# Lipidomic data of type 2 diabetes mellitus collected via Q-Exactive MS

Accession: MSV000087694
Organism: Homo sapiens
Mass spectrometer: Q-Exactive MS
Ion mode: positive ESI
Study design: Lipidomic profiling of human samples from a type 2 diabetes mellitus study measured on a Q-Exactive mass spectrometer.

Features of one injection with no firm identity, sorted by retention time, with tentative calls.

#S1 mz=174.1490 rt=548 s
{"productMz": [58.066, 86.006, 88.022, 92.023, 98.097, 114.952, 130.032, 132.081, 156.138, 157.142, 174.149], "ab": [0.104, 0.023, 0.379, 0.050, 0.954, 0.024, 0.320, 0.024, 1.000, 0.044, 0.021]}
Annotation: Fragments: 156.138 C9H18NO+, 98.097 C6H12N+, 58.066 C3H8N+. Composition C9H20NO2+; not identified further.
Structure candidates for C9H21NO3 [M+H-H2O]+, most likely first: Triisopropanolamine, CC(O)CN(CC(C)O)CC(C)O, p=30%; something else, p=70%

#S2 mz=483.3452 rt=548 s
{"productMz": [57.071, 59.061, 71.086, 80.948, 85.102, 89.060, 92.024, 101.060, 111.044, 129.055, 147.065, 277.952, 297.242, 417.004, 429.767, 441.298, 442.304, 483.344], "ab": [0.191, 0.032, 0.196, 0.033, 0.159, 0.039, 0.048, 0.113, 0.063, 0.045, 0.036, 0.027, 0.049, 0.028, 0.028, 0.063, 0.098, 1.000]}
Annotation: Likely formula C29H48O4 ([M+Na]+, ion C29H48NaO4+). Likely class: Benzene and substituted derivatives. This ion alone may not settle the call.

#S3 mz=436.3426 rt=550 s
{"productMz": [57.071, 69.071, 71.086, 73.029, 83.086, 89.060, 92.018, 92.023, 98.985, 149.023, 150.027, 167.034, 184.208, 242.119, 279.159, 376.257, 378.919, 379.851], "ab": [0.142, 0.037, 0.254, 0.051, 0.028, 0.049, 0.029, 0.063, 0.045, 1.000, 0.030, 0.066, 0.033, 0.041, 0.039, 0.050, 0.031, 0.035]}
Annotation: Likely formula C26H42O4 ([M+NH4]+, ion C26H46NO4+). Likely class: Benzene and substituted derivatives.
Structure candidates for C26H42O4 [M+NH4]+, most likely first: Dinonyl phthalate, CCCCCCCCCOC(=O)c1ccccc1C(=O)OCCCCCCCCC, p=11%; Octyl decyl phthalate, CCCCCCCCCCOC(=O)c1ccccc1C(=O)OCCCCCCCC, p=5%; 1-O-heptyl 2-O-undecyl benzene-1,2-dicarboxylate, CCCCCCCCCCCOC(=O)c1ccccc1C(=O)OCCCCCCC, p=4%; bis(2-ethylheptyl) benzene-1,2-dicarboxylate, CCCCCC(CC)COC(=O)c1ccccc1C(=O)OCC(CC)CCCCC, p=3%; something else, p=77%

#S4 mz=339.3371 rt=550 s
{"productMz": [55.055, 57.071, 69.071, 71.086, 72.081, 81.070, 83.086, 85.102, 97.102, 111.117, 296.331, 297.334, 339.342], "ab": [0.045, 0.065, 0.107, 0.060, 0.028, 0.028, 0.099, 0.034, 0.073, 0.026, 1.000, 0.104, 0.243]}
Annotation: [M+H]+ of C21H42N2O; a weak lead is [(Z)-icos-11-enyl]urea, CCCCCCCCC=CCCCCCCCCCCNC(N)=O or something close to it. Likely class: Carboximidic acids and derivatives.
Structure candidates for C21H42N2O [M+H]+, most likely first: [(Z)-icos-11-enyl]urea, CCCCCCCCC=CCCCCCCCCCCNC(N)=O, p=52%; something else, p=48%

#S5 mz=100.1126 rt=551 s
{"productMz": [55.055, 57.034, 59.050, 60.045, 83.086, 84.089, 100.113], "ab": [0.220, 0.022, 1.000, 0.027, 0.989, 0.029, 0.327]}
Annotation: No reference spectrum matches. Formula: undetermined. Losses from the precursor: NH3 to 83.086, C2H7N to 55.055. Low-mass fragments fit 83.086 C6H11+.

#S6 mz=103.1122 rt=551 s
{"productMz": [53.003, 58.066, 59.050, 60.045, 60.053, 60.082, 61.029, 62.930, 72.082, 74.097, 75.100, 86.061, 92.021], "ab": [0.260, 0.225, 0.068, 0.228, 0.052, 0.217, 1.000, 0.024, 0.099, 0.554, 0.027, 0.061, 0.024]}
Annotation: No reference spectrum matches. Formula: undetermined. Low-mass fragments fit 74.097 C4H12N+.

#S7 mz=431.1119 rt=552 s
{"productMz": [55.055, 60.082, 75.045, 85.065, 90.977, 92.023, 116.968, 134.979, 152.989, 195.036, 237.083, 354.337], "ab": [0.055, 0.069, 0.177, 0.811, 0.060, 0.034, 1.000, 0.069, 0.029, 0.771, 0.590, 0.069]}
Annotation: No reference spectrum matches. Formula: undetermined. Low-mass fragments fit 85.065 C5H9O+, 75.045 C3H7O2+.

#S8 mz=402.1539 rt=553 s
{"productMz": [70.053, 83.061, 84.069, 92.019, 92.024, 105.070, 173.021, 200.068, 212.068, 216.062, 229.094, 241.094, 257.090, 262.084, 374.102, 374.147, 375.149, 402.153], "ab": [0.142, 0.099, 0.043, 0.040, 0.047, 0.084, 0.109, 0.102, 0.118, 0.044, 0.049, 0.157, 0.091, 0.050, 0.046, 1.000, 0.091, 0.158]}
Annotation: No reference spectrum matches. Formula: undetermined. Low-mass fragments fit 105.070 C8H9+, 83.061 C4H7N2+.

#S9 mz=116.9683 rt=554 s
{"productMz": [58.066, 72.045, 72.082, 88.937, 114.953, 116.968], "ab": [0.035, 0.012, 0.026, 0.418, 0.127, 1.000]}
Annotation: Likely inorganic or metal-containing ion.

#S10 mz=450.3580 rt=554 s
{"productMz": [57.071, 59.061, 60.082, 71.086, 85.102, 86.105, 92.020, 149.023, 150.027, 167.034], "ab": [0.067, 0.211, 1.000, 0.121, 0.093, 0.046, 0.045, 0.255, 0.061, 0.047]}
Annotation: Best ion formula, uncertain: C27H48NO4+. This ion alone may not settle the call.

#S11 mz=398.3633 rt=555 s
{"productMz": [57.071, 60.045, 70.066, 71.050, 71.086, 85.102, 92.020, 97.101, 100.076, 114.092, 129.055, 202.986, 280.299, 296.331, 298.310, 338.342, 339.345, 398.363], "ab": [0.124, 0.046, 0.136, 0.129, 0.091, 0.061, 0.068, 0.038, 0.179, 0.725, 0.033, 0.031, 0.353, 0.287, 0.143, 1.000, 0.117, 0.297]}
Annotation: Peaks explained: 338.342 C22H44NO+, 114.092 C6H12NO+, 100.076 C5H10NO+. Likely formula C24H47NO3 ([M+H]+, ion C24H48NO3+). Likely class: Carboxylic acids and derivatives.

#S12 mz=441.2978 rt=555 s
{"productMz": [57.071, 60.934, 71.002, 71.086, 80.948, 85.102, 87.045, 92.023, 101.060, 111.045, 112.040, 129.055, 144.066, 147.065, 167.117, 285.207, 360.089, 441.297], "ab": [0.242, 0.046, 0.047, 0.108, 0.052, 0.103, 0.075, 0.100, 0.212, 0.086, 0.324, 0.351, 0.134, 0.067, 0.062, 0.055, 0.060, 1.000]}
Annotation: Likely formula C26H42O4 ([M+Na]+, ion C26H42NaO4+). Likely class: Benzene and substituted derivatives. This ion alone may not settle the call.

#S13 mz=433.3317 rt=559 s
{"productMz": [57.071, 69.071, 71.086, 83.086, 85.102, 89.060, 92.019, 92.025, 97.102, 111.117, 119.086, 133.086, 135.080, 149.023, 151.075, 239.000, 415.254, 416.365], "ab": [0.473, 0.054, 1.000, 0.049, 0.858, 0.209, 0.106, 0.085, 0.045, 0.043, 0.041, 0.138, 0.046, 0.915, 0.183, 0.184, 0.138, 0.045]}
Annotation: Likely formula C27H44O4 ([M+H]+, ion C27H45O4+). Likely class: Benzene and substituted derivatives.
Structure candidates for C27H44O4 [M+H]+, most likely first: CC(C)CCCCCCCOC(=O)c1ccccc1C(=O)OCCCCCCC(C)C, p=14%; 2-O-decyl 1-O-nonyl benzene-1,2-dicarboxylate, CCCCCCCCCCOC(=O)c1ccccc1C(=O)OCCCCCCCCC, p=9%; something else, p=77%

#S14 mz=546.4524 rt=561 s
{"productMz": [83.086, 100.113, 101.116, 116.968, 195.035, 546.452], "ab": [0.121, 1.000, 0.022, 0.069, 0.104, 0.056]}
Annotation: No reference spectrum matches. Ranked ion formulas (unconfirmed): C34H60NO4+ (score 0.78, explains 55%). If C34H60NO4+: main product ions: 100.113 C6H14N+, 83.086 C6H11+.

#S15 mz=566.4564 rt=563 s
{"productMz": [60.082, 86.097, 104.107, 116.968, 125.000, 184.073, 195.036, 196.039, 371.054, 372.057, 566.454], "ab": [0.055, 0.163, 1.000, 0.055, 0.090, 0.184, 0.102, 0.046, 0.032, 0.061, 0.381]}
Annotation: Likely the lipid LPC O-22:0 (C30H64NO6P, [M+H]+).

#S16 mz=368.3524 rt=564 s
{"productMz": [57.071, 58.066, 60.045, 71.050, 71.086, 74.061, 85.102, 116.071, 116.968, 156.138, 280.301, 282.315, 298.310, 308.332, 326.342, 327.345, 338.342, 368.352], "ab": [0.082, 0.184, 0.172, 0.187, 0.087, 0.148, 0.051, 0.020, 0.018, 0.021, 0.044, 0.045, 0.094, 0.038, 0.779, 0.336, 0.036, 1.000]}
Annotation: Fragment formulas: 74.061 C3H8NO+, 71.086 C5H11+, 71.050 C4H7O+, 60.045 C2H6NO+, 58.066 C3H8N+, 57.071 C4H9+. Composition C23H46NO2+; not identified further.

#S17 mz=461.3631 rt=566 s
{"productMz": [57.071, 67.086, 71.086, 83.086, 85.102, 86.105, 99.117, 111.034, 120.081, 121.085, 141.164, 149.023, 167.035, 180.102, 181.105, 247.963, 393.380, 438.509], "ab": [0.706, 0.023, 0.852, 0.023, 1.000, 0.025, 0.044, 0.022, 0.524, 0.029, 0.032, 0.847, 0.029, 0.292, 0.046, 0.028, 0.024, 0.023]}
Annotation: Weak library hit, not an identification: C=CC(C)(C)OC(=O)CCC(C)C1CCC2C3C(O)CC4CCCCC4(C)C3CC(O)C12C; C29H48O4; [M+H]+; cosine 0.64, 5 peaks. Ranked ion formulas (unconfirmed): C29H49O4+ (score 0.75, explains 47%). Low-mass fragments fit 149.023 C8H5O3+, 85.102 C6H13+, 71.086 C5H11+. Often a marker: 149.023 (phthalate); isomers are possible.

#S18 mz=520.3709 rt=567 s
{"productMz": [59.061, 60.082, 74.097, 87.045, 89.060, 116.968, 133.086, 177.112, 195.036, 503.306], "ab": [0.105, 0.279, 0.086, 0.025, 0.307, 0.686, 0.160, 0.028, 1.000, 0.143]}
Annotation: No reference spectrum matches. Formula: undetermined. Low-mass fragments fit 133.086 C6H13O3+, 89.060 C4H9O2+, 74.097 C4H12N+. Often a marker: 133.086 (polyethylene glycol unit), 89.060 (polyethylene glycol unit); isomers are possible.

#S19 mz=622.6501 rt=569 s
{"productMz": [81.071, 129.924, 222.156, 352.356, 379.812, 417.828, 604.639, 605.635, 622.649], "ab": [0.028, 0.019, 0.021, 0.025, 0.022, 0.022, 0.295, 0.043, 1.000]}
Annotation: Composition C41H84NO2+; not identified further. This scan alone may not settle the call.

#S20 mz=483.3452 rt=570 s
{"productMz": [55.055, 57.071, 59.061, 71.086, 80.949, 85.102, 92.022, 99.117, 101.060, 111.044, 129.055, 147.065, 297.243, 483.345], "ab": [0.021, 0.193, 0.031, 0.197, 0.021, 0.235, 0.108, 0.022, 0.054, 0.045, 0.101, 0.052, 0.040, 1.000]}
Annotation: Likely formula C29H48O4 ([M+Na]+, ion C29H48NaO4+). Likely class: Benzene and substituted derivatives. This ion alone may not settle the call.

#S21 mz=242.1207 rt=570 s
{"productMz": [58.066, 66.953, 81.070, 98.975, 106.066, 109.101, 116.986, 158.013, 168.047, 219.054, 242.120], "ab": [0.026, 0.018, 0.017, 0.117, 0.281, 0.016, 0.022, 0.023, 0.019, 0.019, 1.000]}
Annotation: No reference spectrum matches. Formula: undetermined. Low-mass fragments fit 109.101 C8H13+, 106.066 C7H8N+, 81.070 C6H9+, 58.066 C3H8N+.

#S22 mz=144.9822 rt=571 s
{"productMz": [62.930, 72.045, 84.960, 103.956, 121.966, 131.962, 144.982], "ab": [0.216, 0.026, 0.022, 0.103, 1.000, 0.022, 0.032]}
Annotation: Likely inorganic or metal-containing ion.

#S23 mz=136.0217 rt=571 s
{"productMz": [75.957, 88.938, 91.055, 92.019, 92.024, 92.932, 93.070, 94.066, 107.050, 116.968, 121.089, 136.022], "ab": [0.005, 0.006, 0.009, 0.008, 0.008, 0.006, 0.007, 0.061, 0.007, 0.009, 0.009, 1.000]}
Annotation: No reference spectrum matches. Formula: undetermined.

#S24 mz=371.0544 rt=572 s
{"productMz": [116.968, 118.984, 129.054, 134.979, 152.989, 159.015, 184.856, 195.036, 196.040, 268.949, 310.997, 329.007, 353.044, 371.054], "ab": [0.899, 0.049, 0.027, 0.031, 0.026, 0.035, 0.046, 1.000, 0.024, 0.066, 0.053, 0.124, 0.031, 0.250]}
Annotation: Likely metal adduct ion.

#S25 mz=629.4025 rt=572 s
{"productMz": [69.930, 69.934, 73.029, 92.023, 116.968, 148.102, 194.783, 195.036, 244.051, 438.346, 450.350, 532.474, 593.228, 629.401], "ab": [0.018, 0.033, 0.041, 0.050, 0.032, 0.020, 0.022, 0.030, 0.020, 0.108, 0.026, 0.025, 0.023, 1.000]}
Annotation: Composition C35H58NaO8+; not identified further. This ion alone may not settle the call.
